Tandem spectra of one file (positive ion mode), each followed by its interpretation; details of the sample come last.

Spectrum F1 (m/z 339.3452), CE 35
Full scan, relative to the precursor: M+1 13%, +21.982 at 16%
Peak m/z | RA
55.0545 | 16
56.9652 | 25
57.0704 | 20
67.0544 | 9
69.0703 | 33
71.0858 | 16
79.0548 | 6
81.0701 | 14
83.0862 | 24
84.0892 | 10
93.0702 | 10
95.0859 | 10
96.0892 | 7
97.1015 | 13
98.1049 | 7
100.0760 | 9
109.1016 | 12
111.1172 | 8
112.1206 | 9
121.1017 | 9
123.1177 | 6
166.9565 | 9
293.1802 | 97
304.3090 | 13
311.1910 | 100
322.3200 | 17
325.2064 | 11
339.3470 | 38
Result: The ion is C22H44NO+. The selected precursor is its M+1 isotope peak. tR 695 s.

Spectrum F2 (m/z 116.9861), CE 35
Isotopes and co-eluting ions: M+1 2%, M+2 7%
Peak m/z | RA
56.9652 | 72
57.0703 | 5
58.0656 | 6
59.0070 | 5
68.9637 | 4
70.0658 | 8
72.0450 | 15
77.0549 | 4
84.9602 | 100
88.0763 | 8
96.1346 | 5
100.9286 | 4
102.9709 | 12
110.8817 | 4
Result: Reads as inorganic or metal-containing ion. (p = 0.80). tR 689 s.

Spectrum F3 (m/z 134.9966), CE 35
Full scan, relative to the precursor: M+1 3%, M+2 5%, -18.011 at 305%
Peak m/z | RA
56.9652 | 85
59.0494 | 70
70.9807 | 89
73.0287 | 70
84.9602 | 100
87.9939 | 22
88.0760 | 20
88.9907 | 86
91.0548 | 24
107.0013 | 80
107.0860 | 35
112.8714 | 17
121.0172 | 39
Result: Reads as metal adduct ion. (p = 0.85). tR 687 s.

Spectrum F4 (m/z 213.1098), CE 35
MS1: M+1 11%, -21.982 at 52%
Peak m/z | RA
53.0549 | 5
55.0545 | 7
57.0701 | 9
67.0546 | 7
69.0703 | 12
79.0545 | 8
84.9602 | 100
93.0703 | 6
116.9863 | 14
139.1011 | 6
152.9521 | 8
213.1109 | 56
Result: Low-mass fragments fit 69.0703 C5H9+, 57.0701 C4H9+, 55.0545 C4H7+. tR 691 s.

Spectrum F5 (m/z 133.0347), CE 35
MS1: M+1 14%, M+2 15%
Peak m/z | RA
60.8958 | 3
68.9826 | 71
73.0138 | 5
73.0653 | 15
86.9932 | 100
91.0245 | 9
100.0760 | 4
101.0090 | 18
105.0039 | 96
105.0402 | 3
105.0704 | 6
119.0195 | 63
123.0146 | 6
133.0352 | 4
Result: Likely magnesium adduct ion: MgC3H9O4+. (p = 0.97). tR 689 s.

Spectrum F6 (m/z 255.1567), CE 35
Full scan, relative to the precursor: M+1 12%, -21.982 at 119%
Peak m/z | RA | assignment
55.0545 | 3 | C4H7+
57.0702 | 4 | C4H9+
67.0546 | 2 | C5H7+
69.0702 | 4 | C5H9+
81.0702 | 3 | C6H9+
83.0858 | 3 | C6H11+
84.9601 | 7 | 
95.0860 | 3 | C7H11+
97.1016 | 3 | C7H13+
107.0863 | 2 | C8H11+
114.8871 | 2 | 
121.1018 | 3 | C9H13+
130.1593 | 2 | 
149.1331 | 2 | C11H17+
159.1538 | 2 | 
163.1963 | 2 | 
190.2012 | 2 | 
212.0358 | 2 | 
213.1105 | 4 | C9H18NaO4+
219.2120 | 2 | 
255.1578 | 100 | C12H24NaO4+ (precursor)
Result: The ion is C12H24NaO4+. This ion alone may not settle the call. (p = 0.96). tR 695 s.

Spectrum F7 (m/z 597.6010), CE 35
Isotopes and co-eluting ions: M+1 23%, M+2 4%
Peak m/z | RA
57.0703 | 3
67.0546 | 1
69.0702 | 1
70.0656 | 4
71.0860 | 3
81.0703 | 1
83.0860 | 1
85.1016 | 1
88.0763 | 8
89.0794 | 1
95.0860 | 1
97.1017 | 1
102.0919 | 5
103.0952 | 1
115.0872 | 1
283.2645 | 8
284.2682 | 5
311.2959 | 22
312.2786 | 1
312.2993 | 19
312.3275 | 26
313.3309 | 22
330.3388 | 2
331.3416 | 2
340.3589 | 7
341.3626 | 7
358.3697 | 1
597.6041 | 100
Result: The ion is C38H78NO3+. The selected precursor is its M+1 isotope peak. (p = 0.98). tR 692 s.

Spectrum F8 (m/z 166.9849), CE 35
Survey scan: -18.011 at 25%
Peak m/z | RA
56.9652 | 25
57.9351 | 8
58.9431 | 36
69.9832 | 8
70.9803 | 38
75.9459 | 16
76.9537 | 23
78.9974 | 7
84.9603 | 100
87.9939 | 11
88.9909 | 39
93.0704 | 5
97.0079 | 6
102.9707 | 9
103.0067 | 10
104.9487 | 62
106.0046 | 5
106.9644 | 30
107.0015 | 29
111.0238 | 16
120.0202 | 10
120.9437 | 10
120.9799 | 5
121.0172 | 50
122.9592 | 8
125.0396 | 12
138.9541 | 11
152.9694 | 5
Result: Reads as inorganic or metal-containing ion. (p = 0.80). tR 693 s.

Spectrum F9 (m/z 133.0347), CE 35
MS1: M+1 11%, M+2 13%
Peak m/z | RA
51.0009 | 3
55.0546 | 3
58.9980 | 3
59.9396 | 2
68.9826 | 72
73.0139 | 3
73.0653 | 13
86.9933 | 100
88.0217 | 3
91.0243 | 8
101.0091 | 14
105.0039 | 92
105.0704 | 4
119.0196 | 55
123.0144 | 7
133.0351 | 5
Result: Likely magnesium adduct ion: MgC3H9O4+. (p = 0.97). tR 694 s.

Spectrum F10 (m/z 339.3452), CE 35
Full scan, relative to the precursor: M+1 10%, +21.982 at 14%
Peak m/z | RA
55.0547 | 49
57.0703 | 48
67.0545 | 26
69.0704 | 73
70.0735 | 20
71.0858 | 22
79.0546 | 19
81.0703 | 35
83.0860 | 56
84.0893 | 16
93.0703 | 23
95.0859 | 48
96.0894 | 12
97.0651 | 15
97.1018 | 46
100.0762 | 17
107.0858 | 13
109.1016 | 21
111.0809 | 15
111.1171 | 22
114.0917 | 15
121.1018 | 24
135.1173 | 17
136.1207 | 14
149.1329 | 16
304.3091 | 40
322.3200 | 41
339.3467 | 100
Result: A weak lead: FA 22:1 amide, C22H43NO, [M+H]+. The selected precursor is its M+1 isotope peak. (p = 0.91). tR 689 s.

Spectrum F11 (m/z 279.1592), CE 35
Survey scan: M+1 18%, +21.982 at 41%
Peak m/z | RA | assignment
57.0703 | 8 | C4H9+
59.0496 | 3 | 
84.9601 | 2 | 
103.0758 | 2 | 
121.0291 | 4 | C7H5O2+
149.0241 | 100 | C8H5O3+
158.9282 | 2 | 
201.0471 | 1 | 
219.0575 | 2 | 
232.9289 | 3 | 
Result: Likely Dibutyl phthalate, CCCCOC(=O)c1ccccc1C(=O)OCCCC or a close isomer (C16H22O4, [M+H]+). Likely class: Benzene and substituted derivatives. (p = 0.82). tR 695 s.
Ranked candidates for C16H22O4 [M+H]+: Dibutyl phthalate, CCCCOC(=O)c1ccccc1C(=O)OCCCC, p=82% | Diisobutyl phthalate, CC(C)COC(=O)c1ccccc1C(=O)OCC(C)C, p=6% | not listed, p=12%

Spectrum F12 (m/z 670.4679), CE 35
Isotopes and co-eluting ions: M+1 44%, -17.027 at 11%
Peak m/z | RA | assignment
57.0702 | 2 | 
71.0858 | 2 | 
75.0688 | 1 | 
81.0704 | 2 | 
86.0224 | 1 | 
89.0601 | 1 | 
91.0546 | 3 | 
111.0443 | 1 | 
115.0430 | 1 | 
119.0862 | 100 | C9H11+
129.0553 | 1 | 
135.0813 | 3 | 
168.1620 | 1 | 
311.2953 | 3 | 
348.0627 | 1 | 
430.3163 | 1 | 
560.9092 | 1 | 
653.4442 | 8 | C40H61O7+
Result: Best ion formula, uncertain: C40H64NO7+. (p = 0.77). tR 691 s.

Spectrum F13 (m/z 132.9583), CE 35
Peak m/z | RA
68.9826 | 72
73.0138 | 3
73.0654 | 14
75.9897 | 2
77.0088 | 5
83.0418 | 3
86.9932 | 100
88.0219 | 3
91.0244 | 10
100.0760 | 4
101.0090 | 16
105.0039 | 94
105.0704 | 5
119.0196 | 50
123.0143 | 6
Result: No confident match or formula. The spectrum may be mixed. tR 693 s.

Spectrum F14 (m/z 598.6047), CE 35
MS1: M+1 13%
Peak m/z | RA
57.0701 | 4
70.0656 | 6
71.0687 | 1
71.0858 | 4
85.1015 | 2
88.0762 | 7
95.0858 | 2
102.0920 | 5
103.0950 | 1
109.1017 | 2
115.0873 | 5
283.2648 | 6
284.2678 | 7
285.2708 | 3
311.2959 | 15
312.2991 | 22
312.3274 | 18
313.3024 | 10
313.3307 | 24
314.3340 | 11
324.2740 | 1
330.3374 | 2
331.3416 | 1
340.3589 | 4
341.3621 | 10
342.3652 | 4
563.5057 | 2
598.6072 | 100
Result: Best ion formula, uncertain: C38H78NO3+. The selected precursor is its M+2 isotope peak. tR 688 s.

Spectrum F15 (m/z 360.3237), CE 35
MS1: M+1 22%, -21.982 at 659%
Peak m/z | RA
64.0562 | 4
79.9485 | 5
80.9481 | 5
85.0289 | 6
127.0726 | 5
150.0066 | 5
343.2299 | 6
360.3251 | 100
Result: The ion is C22H43NNaO+. This ion alone may not settle the call. tR 688 s.

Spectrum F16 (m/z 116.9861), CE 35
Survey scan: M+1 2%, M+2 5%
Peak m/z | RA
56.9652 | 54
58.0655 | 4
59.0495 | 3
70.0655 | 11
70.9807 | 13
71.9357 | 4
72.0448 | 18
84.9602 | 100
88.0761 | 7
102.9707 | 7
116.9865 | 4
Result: Reads as inorganic or metal-containing ion. This scan alone may not settle the call. (p = 0.78). tR 694 s.

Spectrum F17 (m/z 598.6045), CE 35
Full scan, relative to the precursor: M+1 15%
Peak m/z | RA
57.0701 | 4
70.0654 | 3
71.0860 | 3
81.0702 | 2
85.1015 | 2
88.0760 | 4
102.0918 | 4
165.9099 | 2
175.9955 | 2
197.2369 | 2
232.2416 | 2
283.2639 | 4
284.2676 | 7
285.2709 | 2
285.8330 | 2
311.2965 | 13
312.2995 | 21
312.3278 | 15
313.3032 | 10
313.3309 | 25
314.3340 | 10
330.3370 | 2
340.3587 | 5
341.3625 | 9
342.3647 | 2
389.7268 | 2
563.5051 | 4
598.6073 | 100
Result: Best ion formula, uncertain: C38H78NO3+. The selected precursor is its M+2 isotope peak. tR 693 s.

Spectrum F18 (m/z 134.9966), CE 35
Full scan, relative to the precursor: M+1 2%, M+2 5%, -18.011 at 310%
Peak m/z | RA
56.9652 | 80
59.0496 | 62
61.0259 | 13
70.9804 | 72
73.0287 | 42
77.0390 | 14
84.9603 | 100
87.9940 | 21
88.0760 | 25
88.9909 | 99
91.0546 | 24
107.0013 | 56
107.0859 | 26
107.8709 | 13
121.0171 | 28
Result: Reads as metal adduct ion. (p = 0.85). tR 692 s.

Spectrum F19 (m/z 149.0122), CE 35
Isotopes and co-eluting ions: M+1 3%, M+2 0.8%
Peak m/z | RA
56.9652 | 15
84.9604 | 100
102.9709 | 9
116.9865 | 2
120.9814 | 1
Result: Likely calcium adduct ion: CaC3H9O4+. (p = 0.96). tR 692 s.

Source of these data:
Source: Vibrio cholerae
Mass spectrometer: Thermo Fusion Orbitrap
Study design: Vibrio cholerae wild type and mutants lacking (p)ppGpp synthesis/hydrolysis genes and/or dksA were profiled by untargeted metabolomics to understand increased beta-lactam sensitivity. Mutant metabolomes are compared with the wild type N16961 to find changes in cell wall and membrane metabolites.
Sample: genotype: wild type; method: rp pos; material: bacterial cells; strain: N16961 background; sample source: Bacterial origin
Dataset: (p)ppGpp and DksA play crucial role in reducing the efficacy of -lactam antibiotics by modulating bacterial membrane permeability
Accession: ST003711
